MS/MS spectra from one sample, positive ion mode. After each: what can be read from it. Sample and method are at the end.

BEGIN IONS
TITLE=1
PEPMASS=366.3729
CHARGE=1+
366.3734 999 C24H48NO+ precursor
284.2955 929 C18H38NO+ loss of C6H10
88.1128 670 C5H14N+
285.2979 175
83.0862 83 C6H11+
91.9306 74
88.0763 73 C4H10NO+
102.0918 41 C5H12NO+
231.1776 40
347.3375 36
END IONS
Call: Ion C24H48NO+, likely [M+H]+ of C24H47NO; structure open. It comes off at 9.2 min.
Chance of each structure for C24H47NO [M+H]+: N-cyclohexyloctadecanamide, CCCCCCCCCCCCCCCCCC(=O)NC1CCCCC1 (0.30); amylamine-C19:1, CCCCCCCCC=CCCCCCCCCC(=O)NCCCCC (0.04); none of these (0.66)

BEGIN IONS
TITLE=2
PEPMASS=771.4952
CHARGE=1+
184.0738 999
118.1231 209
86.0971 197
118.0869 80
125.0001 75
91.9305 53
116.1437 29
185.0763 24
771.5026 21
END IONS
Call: Fragments with one fitting formula: 118.1231 C6H16NO+, 118.0869 C5H12NO2+, 86.0971 C5H12N+. It comes off at 9.2 min.

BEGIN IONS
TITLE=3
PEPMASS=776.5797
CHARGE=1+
184.0737 999
86.0972 179 C5H12N+
91.9283 112
758.5660 99
125.0003 80 C2H6O4P+
91.9344 66
185.0778 35
776.5738 34
759.5722 24
372.1074 20
END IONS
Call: Ion C42H83NO9P+, likely [M+H]+ of C42H82NO9P; structure open. Class: Glycerophospholipids. It comes off at 8.8 min.

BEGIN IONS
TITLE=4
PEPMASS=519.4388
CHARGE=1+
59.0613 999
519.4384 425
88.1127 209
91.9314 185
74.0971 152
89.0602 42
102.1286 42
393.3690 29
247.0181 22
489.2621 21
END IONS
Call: The ion is C31H60NaO4+. Another ion of the same compound would help confirm this. Much of the strong signal is not assigned to this ion. It comes off at 9.4 min.

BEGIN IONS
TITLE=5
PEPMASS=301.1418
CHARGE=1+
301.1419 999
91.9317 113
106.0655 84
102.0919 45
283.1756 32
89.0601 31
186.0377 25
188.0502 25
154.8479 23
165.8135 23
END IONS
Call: Fragments with one fitting formula: 106.0655 C7H8N+, 89.0601 C4H9O2+. Often a marker: 89.0601 (polyethylene glycol unit); isomers are possible. It comes off at 8.9 min.

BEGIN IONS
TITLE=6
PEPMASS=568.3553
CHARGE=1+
439.2036 999 C26H32O4P+
327.0782 956 C18H16O4P+
551.3290 749 C34H48O4P+ loss of NH3
383.1407 559 C22H24O4P+
495.2668 555 C30H40O4P+ loss of C4H11N
59.0613 272
552.3329 200
57.0708 162 C4H9+
440.2080 150
91.9289 147
END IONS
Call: Ion C34H51NO4P+, likely [M+NH4]+ of C34H47O4P; structure open. Class: Organic phosphoric acids and derivatives. It comes off at 9.3 min.
Chance of each structure for C34H47O4P [M+NH4]+: bis(2,4-ditert-butylphenyl) phenyl phosphate, CC(C)(C)c1ccc(OP(=O)(Oc2ccccc2)Oc2ccc(C(C)(C)C)cc2C(C)(C)C)c(C(C)(C)C)c1 (0.44); CC(C)(C)c1ccc(OP(=O)(Oc2ccc(C(C)(C)C)cc2)Oc2ccc(C(C)(C)C)cc2C(C)(C)C)cc1 (in silico) (0.04); none of these (0.52)

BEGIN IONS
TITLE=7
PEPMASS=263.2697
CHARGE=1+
132.1387 999 C7H18NO+
219.1746 146
86.0971 130 C5H12N+
133.1426 49
91.9306 36
END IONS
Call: Best ion formula, uncertain: C14H35N2O2+. It comes off at 8.9 min.

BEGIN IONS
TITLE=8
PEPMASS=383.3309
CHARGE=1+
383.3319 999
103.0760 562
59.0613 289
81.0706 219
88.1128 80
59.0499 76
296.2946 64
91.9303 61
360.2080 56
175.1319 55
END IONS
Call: The ion is C27H43O+. A better scan would help confirm this. It comes off at 9.2 min.

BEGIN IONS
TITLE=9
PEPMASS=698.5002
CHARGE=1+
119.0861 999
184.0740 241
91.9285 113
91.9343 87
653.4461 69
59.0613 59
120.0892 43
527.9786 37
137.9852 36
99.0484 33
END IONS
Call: Fragments with one fitting formula: 119.0861 C9H11+, 59.0613 C2H7N2+. It comes off at 9.2 min.

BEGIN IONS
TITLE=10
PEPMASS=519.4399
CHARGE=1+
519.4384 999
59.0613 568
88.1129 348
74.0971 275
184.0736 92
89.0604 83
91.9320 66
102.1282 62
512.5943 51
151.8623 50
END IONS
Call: Best ion formula, uncertain: C31H60NaO4+. Another ion of the same compound would help confirm this. Much of the strong signal is not assigned to this ion. It comes off at 8.8 min.

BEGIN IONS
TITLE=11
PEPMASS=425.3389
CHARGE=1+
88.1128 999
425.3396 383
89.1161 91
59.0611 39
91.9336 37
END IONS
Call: Fragments with one fitting formula: 88.1128 C5H14N+. Ranked ion formulas (unconfirmed): C24H45N2O4+ (66% of fragment height). It comes off at 8.8 min.

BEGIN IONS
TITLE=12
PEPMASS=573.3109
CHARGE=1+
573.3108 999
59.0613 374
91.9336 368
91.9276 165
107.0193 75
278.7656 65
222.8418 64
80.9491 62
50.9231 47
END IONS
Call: Best ion formula, uncertain: C34H47NaO4P+. Another ion of the same compound would help confirm this. It comes off at 9.3 min.

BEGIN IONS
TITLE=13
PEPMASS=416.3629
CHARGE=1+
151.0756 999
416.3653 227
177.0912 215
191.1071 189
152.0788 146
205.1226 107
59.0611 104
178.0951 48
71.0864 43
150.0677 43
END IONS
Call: Fragments with one fitting formula: 59.0611 C2H7N2+. Ranked ion formulas (unconfirmed): C26H46N3O+ (80% of fragment height). It comes off at 8.9 min.

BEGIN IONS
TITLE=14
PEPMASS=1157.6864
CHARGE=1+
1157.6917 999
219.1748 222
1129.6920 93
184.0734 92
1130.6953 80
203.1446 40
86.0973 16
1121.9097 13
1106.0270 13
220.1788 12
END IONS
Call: Mass differences fit CO to 1129.6920. Fragments with one fitting formula: 86.0973 C5H12N+. It comes off at 8.7 min.

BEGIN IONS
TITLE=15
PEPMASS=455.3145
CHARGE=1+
413.2671 999 C24H38NaO4+ loss of C3H6
414.2694 692
101.0604 289 C5H9O2+
455.3080 268
91.9335 211
59.0612 175
71.0863 126 C5H11+
91.9271 112
85.1020 68 C6H13+
88.1127 63
END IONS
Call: Best ion formula, uncertain: C27H44NaO4+. It comes off at 8.9 min.
Chance of each structure for C27H44O4 [M+Na]+: 1-O-hexadecyl 2-O-propan-2-yl benzene-1,2-dicarboxylate, CCCCCCCCCCCCCCCCOC(=O)c1ccccc1C(=O)OC(C)C (0.29); none of these (0.71)

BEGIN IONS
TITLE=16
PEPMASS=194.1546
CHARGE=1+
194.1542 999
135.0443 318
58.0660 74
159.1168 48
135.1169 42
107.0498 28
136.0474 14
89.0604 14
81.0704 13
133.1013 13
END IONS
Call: Ion C12H20NO+, likely [M+H]+ of C12H19NO; structure open. It comes off at 8.9 min.

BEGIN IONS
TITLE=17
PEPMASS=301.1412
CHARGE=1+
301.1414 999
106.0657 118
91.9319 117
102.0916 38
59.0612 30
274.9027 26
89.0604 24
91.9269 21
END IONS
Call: Fragments with one fitting formula: 106.0657 C7H8N+, 89.0604 C4H9O2+, 59.0612 C2H7N2+. Often a marker: 89.0604 (polyethylene glycol unit); isomers are possible. It comes off at 9.5 min.

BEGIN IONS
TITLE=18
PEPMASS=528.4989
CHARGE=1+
71.0864 999 C5H11+
59.0613 987
57.0708 730 C4H9+
85.1019 674 C6H13+
311.2589 428
129.0548 374 C6H9O3+
111.0445 324 C6H7O2+
147.0653 318 C6H11O4+
101.0603 275 C5H9O2+
511.4736 206 C32H63O4+ loss of NH3
END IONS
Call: Ion C32H66NO4+, likely [M+NH4]+ of C32H62O4; structure open. Class: Fatty Acyls. It comes off at 9.2 min.
Chance of each structure for C32H62O4 [M+NH4]+: bis(11-methyldodecyl) hexanedioate, CC(C)CCCCCCCCCCOC(=O)CCCCC(=O)OCCCCCCCCCCC(C)C (0.16); ditridecyl hexanedioate, CCCCCCCCCCCCCOC(=O)CCCCC(=O)OCCCCCCCCCCCCC (0.12); none of these (0.72)

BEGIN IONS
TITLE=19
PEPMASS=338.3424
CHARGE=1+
338.3419 999 C22H44NO+ precursor
97.1018 399 C7H13+
69.0707 359 C5H9+
83.0864 353 C6H11+
91.9307 345
59.0613 327
321.3169 292 C22H41O+ loss of NH3
111.1176 172 C8H15+
95.0863 171 C7H11+
81.0706 155 C6H9+
END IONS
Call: Ion C22H44NO+, likely [M+H]+ of C22H43NO; structure open. It comes off at 9.0 min.

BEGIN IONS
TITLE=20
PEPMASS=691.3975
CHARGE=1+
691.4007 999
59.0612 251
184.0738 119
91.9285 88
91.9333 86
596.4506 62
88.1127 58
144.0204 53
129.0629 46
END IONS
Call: Fragments with one fitting formula: 88.1127 C5H14N+, 59.0612 C2H7N2+. It comes off at 9.2 min.

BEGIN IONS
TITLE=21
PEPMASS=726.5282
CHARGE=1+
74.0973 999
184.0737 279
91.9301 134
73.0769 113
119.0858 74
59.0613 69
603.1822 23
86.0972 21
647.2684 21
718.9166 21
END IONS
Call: Fragments with one fitting formula: 119.0858 C9H11+, 74.0973 C4H12N+, 73.0769 C3H9N2+, 59.0613 C2H7N2+. It comes off at 9.2 min.

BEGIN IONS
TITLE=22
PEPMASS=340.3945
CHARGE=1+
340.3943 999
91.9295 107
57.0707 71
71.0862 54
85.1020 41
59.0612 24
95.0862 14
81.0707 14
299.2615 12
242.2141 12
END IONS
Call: Best ion formula, uncertain: C23H50N+. A better scan would help confirm this. It comes off at 8.9 min.

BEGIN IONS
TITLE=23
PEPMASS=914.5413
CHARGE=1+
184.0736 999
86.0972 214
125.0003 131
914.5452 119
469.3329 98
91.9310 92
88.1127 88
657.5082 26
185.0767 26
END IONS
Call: Fragments with one fitting formula: 88.1127 C5H14N+, 86.0972 C5H12N+. It comes off at 9.4 min.

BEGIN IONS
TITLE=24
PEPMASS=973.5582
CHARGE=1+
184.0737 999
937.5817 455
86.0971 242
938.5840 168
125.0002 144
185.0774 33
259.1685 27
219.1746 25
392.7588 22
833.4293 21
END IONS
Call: Mass differences fit HCl to 937.5817. Fragments with one fitting formula: 86.0971 C5H12N+. It comes off at 9.1 min.

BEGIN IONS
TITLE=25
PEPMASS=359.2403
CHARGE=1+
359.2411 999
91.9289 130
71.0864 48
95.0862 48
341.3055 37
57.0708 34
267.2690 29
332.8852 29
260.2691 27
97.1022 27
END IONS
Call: The ion is C17H36NaO6+. Another ion of the same compound would help confirm this. It comes off at 9.2 min.

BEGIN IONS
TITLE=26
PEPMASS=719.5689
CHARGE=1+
184.0736 999
86.0970 132 C5H12N+
125.0001 124 C2H6O4P+
59.0611 35
60.0817 30
185.0762 26
719.5733 25 C39H80N2O7P+ precursor
91.9329 22
END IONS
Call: Ion C39H80N2O7P+, likely [M+H]+ of C39H79N2O7P; structure open. It comes off at 9.2 min.

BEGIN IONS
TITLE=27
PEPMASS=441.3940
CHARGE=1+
59.0613 999
71.0863 512 C5H11+
129.0551 443 C6H9O3+
57.0708 344 C4H9+
111.0447 322 C6H7O2+
101.0603 314 C5H9O2+
147.0657 285 C6H11O4+
91.9294 225
85.1020 216 C6H13+
88.1129 62
END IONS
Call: Ion C27H53O4+, likely [M+H]+ of C27H52O4; structure open. Class: Fatty Acyls. It comes off at 9.3 min.
Chance of each structure for C27H52O4 [M+H]+: CCCCCCCCCCCCCOC(=O)CCCCC(=O)OCCCCCCCC (in silico) (0.14); none of these (0.86)

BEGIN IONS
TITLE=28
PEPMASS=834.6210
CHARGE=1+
184.0737 999
86.0972 197 C5H12N+
125.0002 112 C2H6O4P+
784.5905 50 C44H83NO8P+ loss of CH6O2
185.0772 44
60.0816 38
816.6093 36
802.5880 31
91.9290 30
104.1077 24
END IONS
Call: Ion C45H89NO10P+, likely [M+H]+ of C45H88NO10P; structure open. Class: Glycerophospholipids. A better scan would help confirm this. It comes off at 8.7 min.

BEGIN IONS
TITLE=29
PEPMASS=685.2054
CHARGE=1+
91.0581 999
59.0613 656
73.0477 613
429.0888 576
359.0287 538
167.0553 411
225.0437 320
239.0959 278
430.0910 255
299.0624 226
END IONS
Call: Reads as siloxane background ion. It comes off at 8.9 min.

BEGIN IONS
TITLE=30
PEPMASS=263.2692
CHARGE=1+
132.1387 999 C7H18NO+
86.0972 144 C5H12N+
219.1745 142
133.1425 49
91.9319 28
146.1544 22
END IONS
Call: Best ion formula, uncertain: C14H35N2O2+. It comes off at 9.4 min.

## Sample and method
Species: Homo sapiens
Mass spectrometer: Q-Exactive
Preparation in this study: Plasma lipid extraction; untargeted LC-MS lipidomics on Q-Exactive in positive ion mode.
Clinical group: early-stage lung cancer
Method: positive mode LC-MS, Q-Exactive
Material: plasma
Dataset: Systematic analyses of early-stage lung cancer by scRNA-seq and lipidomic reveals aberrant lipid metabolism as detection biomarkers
